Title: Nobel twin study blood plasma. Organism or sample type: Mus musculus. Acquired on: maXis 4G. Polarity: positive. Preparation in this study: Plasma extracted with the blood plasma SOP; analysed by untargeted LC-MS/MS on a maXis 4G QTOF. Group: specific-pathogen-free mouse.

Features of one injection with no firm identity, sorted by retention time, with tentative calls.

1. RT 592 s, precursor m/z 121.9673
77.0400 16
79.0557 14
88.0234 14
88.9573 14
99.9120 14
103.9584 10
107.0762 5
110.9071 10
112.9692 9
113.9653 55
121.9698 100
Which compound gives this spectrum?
Likely inorganic or metal-containing ion.

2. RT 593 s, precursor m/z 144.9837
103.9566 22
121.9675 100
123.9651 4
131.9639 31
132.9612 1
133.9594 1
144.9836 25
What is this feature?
Best ion formula, uncertain: C5H2N2NaS+. This spectrum alone may not be enough to confirm it. Much of the strong signal is not assigned to this ion.

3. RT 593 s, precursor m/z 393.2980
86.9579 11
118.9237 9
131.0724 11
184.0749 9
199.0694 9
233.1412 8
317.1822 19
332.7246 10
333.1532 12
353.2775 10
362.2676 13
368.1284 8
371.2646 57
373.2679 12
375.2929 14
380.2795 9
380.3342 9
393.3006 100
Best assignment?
Best ion formula, uncertain: C24H41O4+. A better scan would help confirm this. Much of the strong signal is not assigned to this ion.

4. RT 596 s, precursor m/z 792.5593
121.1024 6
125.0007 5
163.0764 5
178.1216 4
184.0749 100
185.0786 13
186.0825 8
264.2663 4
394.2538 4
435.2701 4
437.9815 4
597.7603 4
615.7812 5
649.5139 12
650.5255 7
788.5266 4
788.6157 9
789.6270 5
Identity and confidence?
Composition C45H79NO8P+; not identified further. A better scan would help confirm this.

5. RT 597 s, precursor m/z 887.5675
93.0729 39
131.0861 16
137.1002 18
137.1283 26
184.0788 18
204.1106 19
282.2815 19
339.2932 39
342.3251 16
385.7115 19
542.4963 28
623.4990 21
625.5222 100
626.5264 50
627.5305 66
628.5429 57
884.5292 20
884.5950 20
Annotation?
Main product ions: 339.2932 C21H39O3+, 131.0861 C10H11+. A weak lead: PI 38:4, C47H83O13P, [M+H]+.

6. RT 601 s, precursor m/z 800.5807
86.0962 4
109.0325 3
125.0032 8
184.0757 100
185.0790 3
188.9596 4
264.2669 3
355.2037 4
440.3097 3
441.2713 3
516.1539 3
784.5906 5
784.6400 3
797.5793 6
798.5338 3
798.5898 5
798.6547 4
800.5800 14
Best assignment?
Probably PC 36:3;O, C44H82NO9P, as [M+H]+.

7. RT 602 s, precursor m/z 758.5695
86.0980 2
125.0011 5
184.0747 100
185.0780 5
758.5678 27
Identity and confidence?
Fragment formulas: 184.0747 C5H15NO4P+, 125.0011 C2H6O4P+. A weak lead: PC 34:2, C42H80NO8P, [M+H]+.

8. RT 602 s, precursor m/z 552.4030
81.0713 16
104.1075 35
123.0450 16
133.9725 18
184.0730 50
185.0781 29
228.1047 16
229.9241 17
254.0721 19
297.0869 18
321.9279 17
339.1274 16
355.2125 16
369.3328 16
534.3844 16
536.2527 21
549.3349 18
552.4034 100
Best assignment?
Peaks explained: 123.0450 C7H7O2+, 104.1075 C5H14NO+, 81.0713 C6H9+. Best ion formula, uncertain: C28H59NO7P+.

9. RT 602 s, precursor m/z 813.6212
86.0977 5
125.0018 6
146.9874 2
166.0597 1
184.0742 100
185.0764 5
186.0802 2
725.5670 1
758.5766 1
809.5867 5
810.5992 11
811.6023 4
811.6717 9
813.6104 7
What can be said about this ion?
Probably PC 38:3, C46H86NO8P, as [M+H]+. The selected precursor is its M+1 isotope peak.

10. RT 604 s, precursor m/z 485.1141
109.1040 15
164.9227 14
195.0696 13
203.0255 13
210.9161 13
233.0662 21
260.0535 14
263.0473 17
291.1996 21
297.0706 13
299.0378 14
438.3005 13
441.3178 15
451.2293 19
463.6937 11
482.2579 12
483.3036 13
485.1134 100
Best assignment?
Best ion formula, uncertain: C23H21F3N2NaO3S+. This ion alone may not settle the call.

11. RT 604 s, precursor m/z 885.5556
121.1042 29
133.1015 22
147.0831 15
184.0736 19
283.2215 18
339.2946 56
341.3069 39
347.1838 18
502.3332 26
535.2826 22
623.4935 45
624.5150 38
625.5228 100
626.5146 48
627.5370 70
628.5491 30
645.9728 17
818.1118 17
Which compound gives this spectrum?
A weak lead: PI 38:5, C47H81O13P, [M+H]+. A better scan would help confirm this.

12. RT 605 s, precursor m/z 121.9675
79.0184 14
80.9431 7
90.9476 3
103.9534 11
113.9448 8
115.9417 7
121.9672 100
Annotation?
Likely inorganic or metal-containing ion.

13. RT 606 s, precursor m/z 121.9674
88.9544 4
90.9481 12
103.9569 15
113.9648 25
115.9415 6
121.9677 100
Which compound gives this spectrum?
Likely inorganic or metal-containing ion.

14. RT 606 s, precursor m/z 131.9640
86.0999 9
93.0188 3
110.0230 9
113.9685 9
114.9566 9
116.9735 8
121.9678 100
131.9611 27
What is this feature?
Likely inorganic or metal-containing ion.

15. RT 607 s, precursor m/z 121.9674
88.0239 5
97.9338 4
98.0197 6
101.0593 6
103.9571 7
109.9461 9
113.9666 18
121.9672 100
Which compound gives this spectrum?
Likely inorganic or metal-containing ion.

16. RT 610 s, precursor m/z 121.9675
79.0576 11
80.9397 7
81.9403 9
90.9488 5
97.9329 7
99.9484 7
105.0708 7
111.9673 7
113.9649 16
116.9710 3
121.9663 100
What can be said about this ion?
Likely inorganic or metal-containing ion.

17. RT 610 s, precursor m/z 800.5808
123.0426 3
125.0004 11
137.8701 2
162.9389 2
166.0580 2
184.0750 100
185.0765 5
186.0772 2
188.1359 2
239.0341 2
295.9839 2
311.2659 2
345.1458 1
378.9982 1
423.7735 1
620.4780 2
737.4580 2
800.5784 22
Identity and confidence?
Probably PC 36:3;O, C44H82NO9P, as [M+H]+.

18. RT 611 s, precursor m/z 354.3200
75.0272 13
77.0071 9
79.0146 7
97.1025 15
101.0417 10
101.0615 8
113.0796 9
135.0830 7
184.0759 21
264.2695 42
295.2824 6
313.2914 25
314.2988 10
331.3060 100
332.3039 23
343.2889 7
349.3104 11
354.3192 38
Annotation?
Unknown.

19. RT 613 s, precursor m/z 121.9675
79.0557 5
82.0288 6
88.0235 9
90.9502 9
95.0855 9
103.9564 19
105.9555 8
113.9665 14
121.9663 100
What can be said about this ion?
Likely inorganic or metal-containing ion.

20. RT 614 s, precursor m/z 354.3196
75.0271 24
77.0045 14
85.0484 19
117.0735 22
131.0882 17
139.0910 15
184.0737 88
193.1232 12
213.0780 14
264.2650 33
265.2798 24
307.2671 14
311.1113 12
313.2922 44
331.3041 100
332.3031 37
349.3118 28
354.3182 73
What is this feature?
Not annotated.

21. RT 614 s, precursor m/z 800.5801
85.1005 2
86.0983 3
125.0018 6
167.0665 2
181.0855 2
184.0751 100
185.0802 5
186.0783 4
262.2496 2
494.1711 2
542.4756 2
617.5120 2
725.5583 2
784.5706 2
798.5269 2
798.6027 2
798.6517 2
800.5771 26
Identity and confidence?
Assigned ions: 184.0751 C5H15NO4P+, 125.0018 C2H6O4P+. Best ion formula, uncertain: C44H83NO9P+. Class: Glycerophospholipids.

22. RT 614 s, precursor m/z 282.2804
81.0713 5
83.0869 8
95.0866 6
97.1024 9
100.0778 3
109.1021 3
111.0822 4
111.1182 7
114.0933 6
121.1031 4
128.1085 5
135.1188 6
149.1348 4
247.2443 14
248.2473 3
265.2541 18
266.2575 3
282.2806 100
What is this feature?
Neutral losses: H2O + NH3 to 247.2443. Peaks explained: 265.2541 C18H33O+, 247.2443 C18H31+. A weak lead: FA 18:1 amide, C18H35NO, [M+H]+.

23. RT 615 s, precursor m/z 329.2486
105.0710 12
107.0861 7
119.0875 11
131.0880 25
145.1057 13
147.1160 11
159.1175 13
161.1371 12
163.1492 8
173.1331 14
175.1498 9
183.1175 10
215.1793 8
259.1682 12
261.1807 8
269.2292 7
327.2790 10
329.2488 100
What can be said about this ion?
Neutral losses: C2H4O2 to 269.2292. Assigned ions: 173.1331 C13H17+, 159.1175 C12H15+. Composition C22H33O2+; not identified further.

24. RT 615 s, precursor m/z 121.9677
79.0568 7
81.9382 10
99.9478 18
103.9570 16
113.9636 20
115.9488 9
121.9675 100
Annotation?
Likely inorganic or metal-containing ion. A better scan would help confirm this.

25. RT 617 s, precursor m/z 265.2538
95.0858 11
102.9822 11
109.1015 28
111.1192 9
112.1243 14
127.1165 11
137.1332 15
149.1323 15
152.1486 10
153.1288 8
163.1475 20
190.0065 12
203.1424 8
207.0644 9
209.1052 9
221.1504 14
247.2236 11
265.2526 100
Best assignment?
Unknown.
